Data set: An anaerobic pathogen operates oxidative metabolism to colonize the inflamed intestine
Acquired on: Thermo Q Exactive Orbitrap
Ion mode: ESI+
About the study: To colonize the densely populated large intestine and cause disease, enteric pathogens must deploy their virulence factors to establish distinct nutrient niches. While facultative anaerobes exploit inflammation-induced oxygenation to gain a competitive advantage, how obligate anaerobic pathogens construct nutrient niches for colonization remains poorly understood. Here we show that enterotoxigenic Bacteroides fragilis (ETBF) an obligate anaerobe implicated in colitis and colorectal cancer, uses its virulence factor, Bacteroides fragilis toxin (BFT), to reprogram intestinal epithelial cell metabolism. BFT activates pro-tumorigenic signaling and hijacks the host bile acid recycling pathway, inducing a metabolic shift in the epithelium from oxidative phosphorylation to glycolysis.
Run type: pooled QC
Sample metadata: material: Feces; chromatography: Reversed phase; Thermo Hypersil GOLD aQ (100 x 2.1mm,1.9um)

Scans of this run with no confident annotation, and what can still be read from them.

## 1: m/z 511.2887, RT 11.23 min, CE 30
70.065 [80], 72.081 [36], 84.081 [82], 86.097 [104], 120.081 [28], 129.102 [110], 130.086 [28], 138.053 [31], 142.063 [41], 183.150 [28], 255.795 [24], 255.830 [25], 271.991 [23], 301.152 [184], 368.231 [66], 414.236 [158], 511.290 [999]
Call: Ion C26H40N4NaO5+, likely [M+Na]+ of C26H40N4O5; structure open. Likely class: Polypeptides. Estimated probability 0.79.
Assigned peaks: m/z 511.290 C26H40N4NaO5+ precursor; m/z 414.236 C21H33N3NaO4+; m/z 368.231 C20H31N3NaO2+; m/z 301.152 C15H22N2NaO3+; m/z 183.150 C10H19N2O+; m/z 142.063 C8H9NNa+; m/z 138.053 C5H9NNaO2+; m/z 130.086 C6H12NO2+; m/z 129.102 C6H13N2O+; m/z 120.081 C8H10N+; m/z 86.097 C5H12N+; m/z 84.081 C5H10N+; m/z 72.081 C4H10N+; m/z 70.065 C4H8N+

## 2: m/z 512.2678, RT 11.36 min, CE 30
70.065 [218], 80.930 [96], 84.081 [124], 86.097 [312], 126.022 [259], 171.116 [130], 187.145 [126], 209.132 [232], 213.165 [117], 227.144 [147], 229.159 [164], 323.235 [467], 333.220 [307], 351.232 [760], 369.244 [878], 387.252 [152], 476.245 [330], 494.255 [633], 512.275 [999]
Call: Fragments with one fitting formula: 86.097 C5H12N+, 84.081 C5H10N+, 70.065 C4H8N+. Formula: undetermined. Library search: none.

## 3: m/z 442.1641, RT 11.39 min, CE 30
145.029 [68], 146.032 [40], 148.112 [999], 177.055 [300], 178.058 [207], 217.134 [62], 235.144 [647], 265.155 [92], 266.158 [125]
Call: Formula candidates: C19H28N3O7S+ (score 0.73, explains 97%). The first would be C19H27N3O7S as [M+H]+. Assuming C19H28N3O7S+: peaks explained: 266.158 C15H24NOS+, 265.155 C14H21N2O3+, 235.144 C13H19N2O2+, 217.134 C13H17N2O+, 177.055 C10H9O3+, 148.112 C10H14N+, 145.029 C9H5O2+. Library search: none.

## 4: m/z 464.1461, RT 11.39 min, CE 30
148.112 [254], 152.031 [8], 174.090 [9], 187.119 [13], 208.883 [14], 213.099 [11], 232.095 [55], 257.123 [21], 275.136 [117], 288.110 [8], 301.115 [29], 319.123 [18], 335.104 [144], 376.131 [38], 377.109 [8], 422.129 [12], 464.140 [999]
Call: Neutral losses: C5H7NO3 to 335.104. Fragments with one fitting formula: 148.112 C10H14N+. Formula: undetermined. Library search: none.

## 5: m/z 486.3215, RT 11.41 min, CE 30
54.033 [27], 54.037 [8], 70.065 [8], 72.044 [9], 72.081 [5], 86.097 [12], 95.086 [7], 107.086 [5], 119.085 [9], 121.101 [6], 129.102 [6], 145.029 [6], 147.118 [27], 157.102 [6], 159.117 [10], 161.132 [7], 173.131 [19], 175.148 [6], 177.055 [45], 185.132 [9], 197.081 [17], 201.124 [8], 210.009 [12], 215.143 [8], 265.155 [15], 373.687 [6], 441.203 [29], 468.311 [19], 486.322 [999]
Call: Tentative composition C29H44NO5+. A better scan would help confirm this. Estimated probability 0.76.
Assigned peaks: m/z 486.322 C29H44NO5+ precursor; m/z 468.311 C29H42NO4+; m/z 215.143 C15H19O+; m/z 197.081 C10H13O4+; m/z 185.132 C14H17+; m/z 177.055 C10H9O3+; m/z 175.148 C13H19+; m/z 161.132 C12H17+; m/z 159.117 C12H15+; m/z 157.102 C12H13+; m/z 147.118 C11H15+; m/z 145.029 C9H5O2+; m/z 121.101 C9H13+; m/z 119.085 C9H11+; m/z 107.086 C8H11+; m/z 95.086 C7H11+; m/z 86.097 C5H12N+; m/z 72.081 C4H10N+; m/z 72.044 C3H6NO+; m/z 70.065 C4H8N+; m/z 54.033 C3H4N+

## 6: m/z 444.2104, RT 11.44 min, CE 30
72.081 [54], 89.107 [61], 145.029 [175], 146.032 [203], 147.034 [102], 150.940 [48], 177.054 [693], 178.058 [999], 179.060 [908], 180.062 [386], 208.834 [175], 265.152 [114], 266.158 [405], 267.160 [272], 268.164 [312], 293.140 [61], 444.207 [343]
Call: Fragments with one fitting formula: 89.107 C4H13N2+, 72.081 C4H10N+. Formula: undetermined. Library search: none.

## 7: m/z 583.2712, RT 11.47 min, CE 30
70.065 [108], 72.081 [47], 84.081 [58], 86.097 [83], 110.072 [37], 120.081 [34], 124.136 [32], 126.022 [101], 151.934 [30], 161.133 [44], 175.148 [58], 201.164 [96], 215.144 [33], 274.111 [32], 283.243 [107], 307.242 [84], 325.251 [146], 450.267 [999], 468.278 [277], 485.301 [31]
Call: Fragments with one fitting formula: 86.097 C5H12N+, 84.081 C5H10N+, 70.065 C4H8N+. Formula: undetermined. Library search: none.

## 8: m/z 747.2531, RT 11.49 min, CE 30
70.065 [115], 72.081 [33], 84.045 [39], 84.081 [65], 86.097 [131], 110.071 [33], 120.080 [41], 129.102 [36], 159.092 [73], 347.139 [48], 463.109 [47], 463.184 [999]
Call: Fragments with one fitting formula: 159.092 C10H11N2+, 86.097 C5H12N+, 84.081 C5H10N+, 70.065 C4H8N+. Formula: undetermined. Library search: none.

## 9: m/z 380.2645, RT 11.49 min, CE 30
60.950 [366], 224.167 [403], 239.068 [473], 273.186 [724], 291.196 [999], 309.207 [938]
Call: Tentative composition C18H38NO7+. Another ion of the same compound would help confirm this.

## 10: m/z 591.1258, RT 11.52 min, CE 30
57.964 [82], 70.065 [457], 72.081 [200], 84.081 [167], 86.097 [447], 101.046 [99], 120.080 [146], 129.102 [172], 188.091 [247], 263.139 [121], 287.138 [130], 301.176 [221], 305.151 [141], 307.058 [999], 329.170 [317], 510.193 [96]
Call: Fragments with one fitting formula: 129.102 C6H13N2O+, 86.097 C5H12N+, 84.081 C5H10N+, 72.081 C4H10N+, 70.065 C4H8N+. Formula: undetermined. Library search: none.

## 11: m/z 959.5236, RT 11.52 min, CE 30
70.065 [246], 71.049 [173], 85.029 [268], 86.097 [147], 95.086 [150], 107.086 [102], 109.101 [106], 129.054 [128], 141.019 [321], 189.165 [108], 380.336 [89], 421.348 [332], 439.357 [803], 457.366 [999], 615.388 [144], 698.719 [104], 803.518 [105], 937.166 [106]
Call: Fragments with one fitting formula: 141.019 C6H5O4+, 109.101 C8H13+, 107.086 C8H11+, 95.086 C7H11+, 85.029 C4H5O2+, 71.049 C4H7O+, 70.065 C4H8N+. Formula: undetermined. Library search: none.

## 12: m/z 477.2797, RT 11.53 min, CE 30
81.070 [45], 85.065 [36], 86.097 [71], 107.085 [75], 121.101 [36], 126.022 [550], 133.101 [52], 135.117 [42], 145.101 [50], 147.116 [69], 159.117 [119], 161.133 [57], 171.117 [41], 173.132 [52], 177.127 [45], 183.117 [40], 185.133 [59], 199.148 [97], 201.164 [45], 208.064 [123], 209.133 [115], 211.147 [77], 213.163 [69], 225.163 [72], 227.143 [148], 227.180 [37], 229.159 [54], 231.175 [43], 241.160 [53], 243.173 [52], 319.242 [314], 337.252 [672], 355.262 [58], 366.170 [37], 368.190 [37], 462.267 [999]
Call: Fragments with one fitting formula: 173.132 C13H17+, 161.133 C12H17+, 159.117 C12H15+, 133.101 C10H13+, 107.085 C8H11+, 86.097 C5H12N+. Formula: undetermined. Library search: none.

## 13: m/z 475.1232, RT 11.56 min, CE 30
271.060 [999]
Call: [M+H]+ of C23H22O11; a weak lead is Apigenin 7-O-(6''-O-acetylglucoside), CC(=O)OCC1OC(Oc2cc(O)c3c(=O)cc(-c4ccc(O)cc4)oc3c2)C(O)C(O)C1O or something close to it. A better scan would help confirm this. Estimated probability 0.56.
Assigned peaks: m/z 271.060 C15H11O5+

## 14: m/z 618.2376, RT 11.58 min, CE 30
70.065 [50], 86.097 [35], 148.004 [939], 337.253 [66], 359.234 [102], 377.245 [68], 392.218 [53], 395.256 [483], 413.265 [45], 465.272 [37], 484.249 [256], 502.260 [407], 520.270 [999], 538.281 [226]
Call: [M+Na]+ of C26H45NO10S2; a weak lead is 3-Sulfocholyltaurine, CC(CCC(=O)NCCS(=O)(=O)O)C1CCC2C3C(O)CC4CC(OS(=O)(=O)O)CCC4(C)C3CC(O)C12C or something close to it. Likely class: Steroids and steroid derivatives. Estimated probability 0.51.
Assigned peaks: m/z 538.281 C26H45NNaO7S+; m/z 520.270 C26H43NNaO6S+; m/z 502.260 C25H42O8S+•; m/z 484.249 C25H40O7S+•; m/z 413.265 C24H38NaO4+; m/z 70.065 C4H8N+
Ranked candidates for C26H45NO10S2 [M+Na]+: 3-Sulfocholyltaurine, CC(CCC(=O)NCCS(=O)(=O)O)C1CCC2C3C(O)CC4CC(OS(=O)(=O)O)CCC4(C)C3CC(O)C12C: 0.14; CC(CCC(=O)NCCS(=O)(=O)O)C1CCC2C3C(OS(=O)(=O)O)CC4CC(O)CCC4(C)C3CC(O)C12C: 0.09; CC(CCC(=O)NCCS(=O)(=O)O)C1CCC2C3C(OS(=O)(=O)O)C(O)C4CC(O)CCC4(C)C3CCC12C: 0.07; other: 0.70

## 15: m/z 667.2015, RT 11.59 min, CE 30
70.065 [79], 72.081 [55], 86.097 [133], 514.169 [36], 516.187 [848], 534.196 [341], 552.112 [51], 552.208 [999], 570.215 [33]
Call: Fragments with one fitting formula: 86.097 C5H12N+, 72.081 C4H10N+, 70.065 C4H8N+. Formula: undetermined. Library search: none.

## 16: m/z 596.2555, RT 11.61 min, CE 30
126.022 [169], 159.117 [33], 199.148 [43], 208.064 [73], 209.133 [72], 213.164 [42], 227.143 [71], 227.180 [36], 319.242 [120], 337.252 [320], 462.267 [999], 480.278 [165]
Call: Composition C26H46NO10S2+; not identified further.
